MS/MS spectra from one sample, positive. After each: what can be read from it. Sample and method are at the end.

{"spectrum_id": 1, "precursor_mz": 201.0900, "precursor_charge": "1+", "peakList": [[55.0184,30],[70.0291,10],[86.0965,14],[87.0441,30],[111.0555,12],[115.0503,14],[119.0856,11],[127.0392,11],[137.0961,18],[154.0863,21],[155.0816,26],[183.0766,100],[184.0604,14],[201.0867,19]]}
By mass alone: 137.0961 C9H13O+, 119.0856 C9H11+, 87.0441 C4H7O2+, 86.0965 C5H12N+, 55.0184 C3H3O+. Observed at 50 s.

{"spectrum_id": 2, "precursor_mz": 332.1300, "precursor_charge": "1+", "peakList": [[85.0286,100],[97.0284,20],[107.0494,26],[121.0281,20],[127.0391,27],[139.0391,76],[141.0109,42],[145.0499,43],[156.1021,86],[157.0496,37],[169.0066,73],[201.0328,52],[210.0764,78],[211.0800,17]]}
By mass alone: 156.1021 C8H14NO2+, 145.0499 C6H9O4+, 139.0391 C7H7O3+, 127.0391 C6H7O3+, 107.0494 C7H7O+, 97.0284 C5H5O2+, 85.0286 C4H5O2+. Observed at 50 s.

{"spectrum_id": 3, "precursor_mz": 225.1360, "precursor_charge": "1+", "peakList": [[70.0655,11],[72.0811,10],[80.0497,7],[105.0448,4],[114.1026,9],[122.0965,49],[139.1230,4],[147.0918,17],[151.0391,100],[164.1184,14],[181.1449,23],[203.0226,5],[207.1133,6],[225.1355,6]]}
By mass alone: 164.1184 C9H14N3+, 147.0918 C9H11N2+, 122.0965 C8H12N+, 114.1026 C5H12N3+, 80.0497 C5H6N+, 72.0811 C4H10N+, 70.0655 C4H8N+. Observed at 57 s.

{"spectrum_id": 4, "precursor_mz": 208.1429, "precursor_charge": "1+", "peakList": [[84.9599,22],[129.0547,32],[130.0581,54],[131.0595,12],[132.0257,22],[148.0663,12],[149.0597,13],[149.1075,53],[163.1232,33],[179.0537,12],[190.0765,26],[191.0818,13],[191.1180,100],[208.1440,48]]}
By mass alone: 163.1232 C10H15N2+, 149.1075 C9H13N2+. Observed at 72 s.

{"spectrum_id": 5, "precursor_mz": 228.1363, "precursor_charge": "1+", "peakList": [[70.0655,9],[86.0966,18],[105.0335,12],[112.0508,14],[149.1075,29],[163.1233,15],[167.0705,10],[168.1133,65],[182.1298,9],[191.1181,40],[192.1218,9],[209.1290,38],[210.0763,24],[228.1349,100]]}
Tentative composition C13H19NNaO+. Observed at 90 s.

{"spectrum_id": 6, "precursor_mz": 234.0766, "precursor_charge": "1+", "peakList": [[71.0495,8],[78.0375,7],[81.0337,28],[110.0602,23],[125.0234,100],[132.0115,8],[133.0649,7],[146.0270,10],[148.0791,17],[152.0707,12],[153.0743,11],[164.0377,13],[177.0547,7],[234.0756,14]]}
Reads as calcium adduct ion (CaC6H16N3O4+). Observed at 110 s.

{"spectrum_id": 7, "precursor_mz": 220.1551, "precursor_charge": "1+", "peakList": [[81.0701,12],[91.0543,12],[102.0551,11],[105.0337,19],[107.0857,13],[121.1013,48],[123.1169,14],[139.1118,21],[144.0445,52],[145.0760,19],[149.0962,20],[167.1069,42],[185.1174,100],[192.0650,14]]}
Likely formula C10H18O4 ([M+NH4]+, ion C10H22NO4+). Observed at 129 s.
Peak formulas, by exact mass: 185.1174 C10H17O3+; 167.1069 C10H15O2+; 149.0962 C10H13O+; 139.1118 C9H15O+; 123.1169 C9H15+; 121.1013 C9H13+; 107.0857 C8H11+; 105.0337 C7H5O+; 91.0543 C7H7+; 81.0701 C6H9+

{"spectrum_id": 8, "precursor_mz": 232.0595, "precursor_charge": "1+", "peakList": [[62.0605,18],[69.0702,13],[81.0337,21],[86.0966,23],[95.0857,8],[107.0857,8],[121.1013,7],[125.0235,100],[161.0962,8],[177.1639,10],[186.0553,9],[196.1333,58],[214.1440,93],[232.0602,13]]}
By mass alone: 125.0235 C6H5O3+, 107.0857 C8H11+, 81.0337 C5H5O+, 69.0702 C5H9+, 62.0605 C2H8NO+. Observed at 129 s.

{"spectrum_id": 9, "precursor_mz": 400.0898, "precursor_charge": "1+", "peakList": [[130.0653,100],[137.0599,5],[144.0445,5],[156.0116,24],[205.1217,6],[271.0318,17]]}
Ranked ion formulas (unconfirmed): C13H22NO11S+ 0.22. By mass alone: 130.0653 C9H8N+. Commonly read as 130.0653 (indole methylene), though other structures fit. Observed at 129 s.

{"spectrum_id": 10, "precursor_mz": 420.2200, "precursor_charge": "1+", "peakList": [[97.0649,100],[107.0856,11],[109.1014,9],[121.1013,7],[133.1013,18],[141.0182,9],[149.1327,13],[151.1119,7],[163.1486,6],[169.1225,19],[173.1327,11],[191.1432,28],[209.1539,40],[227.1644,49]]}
Likely formula C19H30O9 ([M+NH4]+, ion C19H34NO9+). Observed at 133 s.
Peak formulas, by exact mass: 227.1644 C13H23O3+; 209.1539 C13H21O2+; 191.1432 C13H19O+; 173.1327 C13H17+; 169.1225 C10H17O2+; 163.1486 C12H19+; 151.1119 C10H15O+; 149.1327 C11H17+; 141.0182 C6H5O4+; 133.1013 C10H13+; 121.1013 C9H13+; 109.1014 C8H13+; 107.0856 C8H11+; 97.0649 C6H9O+

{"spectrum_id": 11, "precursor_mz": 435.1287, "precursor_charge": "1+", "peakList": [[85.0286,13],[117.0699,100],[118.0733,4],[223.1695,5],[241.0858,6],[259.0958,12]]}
Tentative composition C21H23O10+. Observed at 168 s.
Peak formulas, by exact mass: 259.0958 C15H15O4+; 241.0858 C15H13O3+; 117.0699 C9H9+; 85.0286 C4H5O2+

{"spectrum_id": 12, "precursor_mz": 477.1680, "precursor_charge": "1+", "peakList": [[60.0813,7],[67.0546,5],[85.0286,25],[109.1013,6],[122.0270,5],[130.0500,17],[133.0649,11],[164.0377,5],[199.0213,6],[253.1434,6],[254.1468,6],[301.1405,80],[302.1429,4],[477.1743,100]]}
By mass alone: 130.0500 C5H8NO3+, 109.1013 C8H13+, 85.0286 C4H5O2+, 67.0546 C5H7+, 60.0813 C3H10N+. Commonly read as 85.0286 (the acylcarnitine marker), though other structures fit. Observed at 185 s.

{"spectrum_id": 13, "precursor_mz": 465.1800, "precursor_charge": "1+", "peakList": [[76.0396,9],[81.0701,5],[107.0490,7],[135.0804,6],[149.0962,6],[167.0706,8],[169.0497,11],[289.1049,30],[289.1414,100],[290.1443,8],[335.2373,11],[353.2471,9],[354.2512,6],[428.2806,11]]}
By mass alone: 149.0962 C10H13O+, 135.0804 C9H11O+, 81.0701 C6H9+, 76.0396 C2H6NO2+. Observed at 215 s.

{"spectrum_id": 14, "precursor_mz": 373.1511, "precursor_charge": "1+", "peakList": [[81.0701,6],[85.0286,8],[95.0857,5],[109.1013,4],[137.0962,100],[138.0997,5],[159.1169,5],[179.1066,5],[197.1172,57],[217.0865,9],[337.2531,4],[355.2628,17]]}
Ranked ion formulas (unconfirmed): C18H21N4O5+ 0.18. By mass alone: 159.1169 C12H15+, 137.0962 C9H13O+, 95.0857 C7H11+, 85.0286 C4H5O2+, 81.0701 C6H9+. Observed at 220 s.

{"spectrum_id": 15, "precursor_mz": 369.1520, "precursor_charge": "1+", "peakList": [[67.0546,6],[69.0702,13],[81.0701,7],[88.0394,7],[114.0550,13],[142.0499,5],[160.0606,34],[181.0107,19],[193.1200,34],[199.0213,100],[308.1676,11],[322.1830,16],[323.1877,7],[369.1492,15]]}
Likely formula C16H26O8 ([M+Na]+, ion C16H26NaO8+). Observed at 229 s.
Peak formulas, by exact mass: 369.1492 C16H26NaO8+ (precursor); 199.0213 C6H8NaO6+; 193.1200 C10H18NaO2+; 181.0107 C6H6NaO5+; 81.0701 C6H9+; 69.0702 C5H9+; 67.0546 C5H7+

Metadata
Source: Homo sapiens
Mass spectrometer: Q Exactive
Method: C18 positive ESI, Q Exactive
Extract: methanol
Clinical group: healthy
Material: urine
Project: Amerindians UrbanizationGradient
Repository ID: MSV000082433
